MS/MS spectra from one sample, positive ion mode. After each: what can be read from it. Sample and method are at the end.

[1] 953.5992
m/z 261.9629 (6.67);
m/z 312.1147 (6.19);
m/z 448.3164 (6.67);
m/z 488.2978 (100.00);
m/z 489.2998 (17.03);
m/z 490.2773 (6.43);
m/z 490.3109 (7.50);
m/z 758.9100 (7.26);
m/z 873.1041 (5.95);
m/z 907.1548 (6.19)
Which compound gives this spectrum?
Ion formula probably C52H86N2NaO12+. RT 281 s.

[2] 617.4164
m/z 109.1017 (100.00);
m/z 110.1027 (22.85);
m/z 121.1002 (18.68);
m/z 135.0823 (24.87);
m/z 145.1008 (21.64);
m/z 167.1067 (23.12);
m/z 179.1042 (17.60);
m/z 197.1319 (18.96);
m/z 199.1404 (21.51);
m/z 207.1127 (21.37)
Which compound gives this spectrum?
Ion formula probably C40H57O5+. RT 413 s.
Candidates for C40H56O5 [M+H]+, with the chance of each: 0.24 Fucoxanthinol, CC(C=C=C1C(C)(C)CC(O)CC1(C)O)=CC=CC(C)=CC=CC=C(C)C=CC=C(C)C(=O)CC12OC1(C)CC(O)CC2(C)C; 0.11 Allenicmytiloxanthin, CC(C=C=C1C(C)(C)CC(O)CC1(C)O)=CC=CC(C)=CC=CC=C(C)C=CC=C(C)C(O)=CC(=O)C1(C)CC(O)CC1(C)C; 0.06 CC(C=CC=C(C)C=CC1=C(C)C(O)C(O)CC1(C)C)=CC=CC=C(C)C=CC=C(C)C(O)=CC(=O)C1(C)CC(O)CC1(C)C; 0.59 something else
Annotated peaks: 197.1319: C15H17+; 179.1042: C11H15O2+; 167.1067: C10H15O2+; 145.1008: C11H13+; 121.1002: C9H13+; 109.1017: C8H13+

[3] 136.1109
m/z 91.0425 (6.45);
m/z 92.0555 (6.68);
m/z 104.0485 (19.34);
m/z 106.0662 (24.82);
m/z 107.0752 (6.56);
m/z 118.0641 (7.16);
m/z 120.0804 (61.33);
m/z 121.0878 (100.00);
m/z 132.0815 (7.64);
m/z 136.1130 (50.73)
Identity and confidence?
Ion formula probably C9H14N+. A better scan would help confirm this. RT 782 s.
Annotated peaks: 136.1130: C9H14N+ (precursor); 120.0804: C8H10N+ (CH4 lost); 106.0662: C7H8N+ (C2H6 lost)

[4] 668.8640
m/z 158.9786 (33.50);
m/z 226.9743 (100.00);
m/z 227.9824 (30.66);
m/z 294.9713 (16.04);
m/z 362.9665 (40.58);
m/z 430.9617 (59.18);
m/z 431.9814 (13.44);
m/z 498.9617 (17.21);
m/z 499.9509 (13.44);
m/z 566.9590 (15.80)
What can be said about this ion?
Ion formula probably C25H17Br2Cl2N2O4S+. RT 650 s.

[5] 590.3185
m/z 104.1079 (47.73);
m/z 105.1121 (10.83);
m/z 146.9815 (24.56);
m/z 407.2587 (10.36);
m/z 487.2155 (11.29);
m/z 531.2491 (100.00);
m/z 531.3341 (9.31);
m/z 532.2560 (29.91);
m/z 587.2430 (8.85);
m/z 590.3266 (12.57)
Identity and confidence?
A weak lead: LPC 22:6, C30H50NO7P, [M+Na]+. Another ion of the same compound would help confirm this. RT 365 s.
Annotated peaks: 590.3266: C30H50NNaO7P+ (precursor); 531.2491: C27H41NaO7P+ (C3H9N lost); 487.2155: C25H37NaO6P+ (C5H13NO lost); 146.9815: C2H5NaO4P+; 104.1079: C5H14NO+

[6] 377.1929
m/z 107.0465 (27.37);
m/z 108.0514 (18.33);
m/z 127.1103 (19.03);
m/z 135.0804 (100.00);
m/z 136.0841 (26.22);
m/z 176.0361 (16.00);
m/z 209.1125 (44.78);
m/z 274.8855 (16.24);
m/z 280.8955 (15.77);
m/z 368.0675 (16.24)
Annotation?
Likely Bisphenol A bis(2,3-dihydroxypropyl) ether, CC(C)(c1ccc(OCC(O)CO)cc1)c1ccc(OCC(O)CO)cc1 (C21H28O6, [M+H]+). Much of the strong signal is not assigned to this ion. RT 256 s.

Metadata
Species named by the depositors: Scleractinia
Acquired on: maXis
Study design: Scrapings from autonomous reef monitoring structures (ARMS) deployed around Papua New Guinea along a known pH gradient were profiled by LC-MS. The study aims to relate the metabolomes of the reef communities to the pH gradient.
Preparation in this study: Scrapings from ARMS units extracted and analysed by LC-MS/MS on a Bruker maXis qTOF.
Sample metadata: material: ARMS unit scrapings; method: maXis qTOF LC-MS; setting: coral reef with pH gradient, Papua New Guinea
Project: Papua New Guinea pH gradient ARMS
Accession: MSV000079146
